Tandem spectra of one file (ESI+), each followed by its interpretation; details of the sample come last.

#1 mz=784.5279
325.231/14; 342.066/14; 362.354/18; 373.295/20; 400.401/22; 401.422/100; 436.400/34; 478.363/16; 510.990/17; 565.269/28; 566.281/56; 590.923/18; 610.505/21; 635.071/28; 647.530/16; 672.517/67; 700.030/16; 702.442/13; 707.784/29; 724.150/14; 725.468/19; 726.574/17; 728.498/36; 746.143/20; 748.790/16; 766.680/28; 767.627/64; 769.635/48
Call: Best ion formula, uncertain: C48H70N3O6+. This ion alone may not settle the call. It comes off at 853 s.

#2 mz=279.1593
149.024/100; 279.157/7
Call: C16H23O4+; most likely C16H22O4 as [M+H]+. No structure assigned. Class: Benzene and substituted derivatives. It comes off at 859 s.
Assigned peaks: 279.157 C16H23O4+ (precursor); 149.024 C8H5O3+ loss of C8H18O
Structure candidates for C16H22O4 [M+H]+, most likely first: 0.32 Octyl hydrogen phthalate, CCCCCCCCOC(=O)c1ccccc1C(=O)O; 0.06 Dibutyl phthalate, CCCCOC(=O)c1ccccc1C(=O)OCCCC; 0.05 Diisobutyl phthalate, CC(C)COC(=O)c1ccccc1C(=O)OCC(C)C; 0.57 none of these

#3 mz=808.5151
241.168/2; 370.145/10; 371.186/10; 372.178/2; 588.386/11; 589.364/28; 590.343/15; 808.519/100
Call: Best ion formula, uncertain: C48H69N3NaO6+. What was isolated is the M+2 isotope of that ion. It comes off at 854 s.

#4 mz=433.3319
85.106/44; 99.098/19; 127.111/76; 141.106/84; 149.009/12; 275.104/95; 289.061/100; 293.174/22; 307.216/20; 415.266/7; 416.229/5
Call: Best ion formula, uncertain: C27H45O4+. Some main peaks are unassigned, so the spectrum may be mixed. It comes off at 869 s.

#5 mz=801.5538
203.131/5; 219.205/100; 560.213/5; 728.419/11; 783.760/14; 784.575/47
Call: Best ion formula, uncertain: C48H73N4O6+. This scan alone may not settle the call. It comes off at 856 s.

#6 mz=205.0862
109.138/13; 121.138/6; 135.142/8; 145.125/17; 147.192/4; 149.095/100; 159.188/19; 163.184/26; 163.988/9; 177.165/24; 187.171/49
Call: Best ion formula, uncertain: C12H13O3+. It comes off at 879 s.

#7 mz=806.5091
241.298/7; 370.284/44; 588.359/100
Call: C48H69N3NaO6+; most likely C48H69N3O6 as [M+Na]+. No structure assigned. This scan alone may not settle the call. It comes off at 849 s.
Assigned peaks: 588.359 C37H47N3NaO2+
Structure candidates for C48H69N3O6 [M+Na]+, most likely first: 0.30 Irganox 3114, CC(C)(C)c1cc(Cn2c(=O)n(Cc3cc(C(C)(C)C)c(O)c(C(C)(C)C)c3)c(=O)n(Cc3cc(C(C)(C)C)c(O)c(C(C)(C)C)c3)c2=O)cc(C(C)(C)C)c1O; 0.70 none of these

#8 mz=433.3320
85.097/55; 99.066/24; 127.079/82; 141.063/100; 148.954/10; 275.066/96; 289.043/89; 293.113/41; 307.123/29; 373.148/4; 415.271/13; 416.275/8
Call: Best ion formula, uncertain: C27H45O4+. This scan alone may not settle the call. Some main peaks are unassigned, so the spectrum may be mixed. It comes off at 844 s.

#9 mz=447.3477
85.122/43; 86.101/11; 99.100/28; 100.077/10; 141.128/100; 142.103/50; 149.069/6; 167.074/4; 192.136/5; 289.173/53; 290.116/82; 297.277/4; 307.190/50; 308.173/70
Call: Best ion formula, uncertain: C28H47O4+. This scan alone may not settle the call. Some main peaks are unassigned, so the spectrum may be mixed. It comes off at 894 s.

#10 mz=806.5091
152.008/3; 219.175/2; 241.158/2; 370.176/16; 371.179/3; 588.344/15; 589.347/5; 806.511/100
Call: Tentatively CC(C)Cc1cc(Cn2c(=O)n(Cc3cc(CC(C)C)c(O)c(C(C)(C)C)c3)c(=O)n(Cc3cc(CC(C)C)c(O)c(C(C)(C)C)c3)c2=O)cc(C(C)(C)C)c1O or a related isomer (C48H69N3O6, [M+Na]+). Class: Benzene and substituted derivatives. It comes off at 848 s.
Assigned peaks: 806.511 C48H69N3NaO6+ (precursor); 219.175 C15H23O+; 152.008 C3H3N3NaO3+
Structure candidates for C48H69N3O6 [M+Na]+, most likely first: 0.30 Irganox 3114, CC(C)(C)c1cc(Cn2c(=O)n(Cc3cc(C(C)(C)C)c(O)c(C(C)(C)C)c3)c(=O)n(Cc3cc(C(C)(C)C)c(O)c(C(C)(C)C)c3)c2=O)cc(C(C)(C)C)c1O; 0.03 CC(C)Cc1cc(Cn2c(=O)n(Cc3cc(CC(C)C)c(O)c(C(C)(C)C)c3)c(=O)n(Cc3cc(CC(C)C)c(O)c(C(C)(C)C)c3)c2=O)cc(C(C)(C)C)c1O; 0.67 none of these

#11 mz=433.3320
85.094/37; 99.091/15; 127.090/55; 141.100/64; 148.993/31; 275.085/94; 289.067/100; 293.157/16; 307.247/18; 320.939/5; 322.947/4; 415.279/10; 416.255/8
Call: Best ion formula, uncertain: C27H45O4+. This scan alone may not settle the call. Some main peaks are unassigned, so the spectrum may be mixed. It comes off at 899 s.

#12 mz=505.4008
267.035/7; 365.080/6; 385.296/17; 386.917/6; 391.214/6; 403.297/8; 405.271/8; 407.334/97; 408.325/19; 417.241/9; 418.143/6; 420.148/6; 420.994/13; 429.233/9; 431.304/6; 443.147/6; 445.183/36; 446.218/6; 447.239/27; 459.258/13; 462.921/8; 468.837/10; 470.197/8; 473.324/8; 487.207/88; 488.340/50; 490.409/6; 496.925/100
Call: Best ion formula, uncertain: C30H53N2O4+. It comes off at 877 s.

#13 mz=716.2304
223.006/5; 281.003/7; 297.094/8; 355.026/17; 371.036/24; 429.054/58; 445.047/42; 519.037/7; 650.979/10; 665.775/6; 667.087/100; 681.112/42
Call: Likely siloxane background ion. This scan alone may not settle the call. It comes off at 903 s.

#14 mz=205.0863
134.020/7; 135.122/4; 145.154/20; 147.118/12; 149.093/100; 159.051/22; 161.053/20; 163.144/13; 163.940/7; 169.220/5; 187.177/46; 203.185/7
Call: Best ion formula, uncertain: C12H13O3+. This scan alone may not settle the call. Some main peaks are unassigned, so the spectrum may be mixed. It comes off at 887 s.

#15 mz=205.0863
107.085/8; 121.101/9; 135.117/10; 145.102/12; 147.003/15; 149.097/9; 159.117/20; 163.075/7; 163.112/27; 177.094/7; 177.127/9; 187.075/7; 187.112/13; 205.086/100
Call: Best ion formula, uncertain: C12H13O3+. This scan alone may not settle the call. It comes off at 886 s.

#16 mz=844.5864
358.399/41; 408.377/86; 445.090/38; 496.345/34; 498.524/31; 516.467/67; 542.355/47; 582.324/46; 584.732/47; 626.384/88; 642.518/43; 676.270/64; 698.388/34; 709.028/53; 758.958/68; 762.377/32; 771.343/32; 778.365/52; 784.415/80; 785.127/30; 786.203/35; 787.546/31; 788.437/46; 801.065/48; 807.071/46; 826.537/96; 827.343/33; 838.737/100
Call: Best ion formula, uncertain: C49H83NO8P+. This scan alone may not settle the call. It comes off at 861 s.

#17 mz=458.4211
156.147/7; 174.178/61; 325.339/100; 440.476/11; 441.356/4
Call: Ion formula C27H56NO4+; adduct and structure open. This scan alone may not settle the call. It comes off at 871 s.

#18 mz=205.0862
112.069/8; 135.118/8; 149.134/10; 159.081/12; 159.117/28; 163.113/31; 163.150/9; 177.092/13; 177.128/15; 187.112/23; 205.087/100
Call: Best ion formula, uncertain: C12H13O3+. This scan alone may not settle the call. It comes off at 903 s.

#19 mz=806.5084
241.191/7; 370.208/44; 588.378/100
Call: C48H69N3NaO6+; most likely C48H69N3O6 as [M+Na]+. No structure assigned. Class: Benzene and substituted derivatives. This scan alone may not settle the call. It comes off at 857 s.
Assigned peaks: 241.191 C13H25N2O2+
Structure candidates for C48H69N3O6 [M+Na]+, most likely first: 0.30 Irganox 3114, CC(C)(C)c1cc(Cn2c(=O)n(Cc3cc(C(C)(C)C)c(O)c(C(C)(C)C)c3)c(=O)n(Cc3cc(C(C)(C)C)c(O)c(C(C)(C)C)c3)c2=O)cc(C(C)(C)C)c1O; 0.70 none of these

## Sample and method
Species: Homo sapiens
Acquired on: LTQ Velos ETD
Sample metadata: method: lipidomics LC-MS/MS positive mode; material: cerebrospinal fluid; clinical group: reference population (no known metabolic disease)
Dataset: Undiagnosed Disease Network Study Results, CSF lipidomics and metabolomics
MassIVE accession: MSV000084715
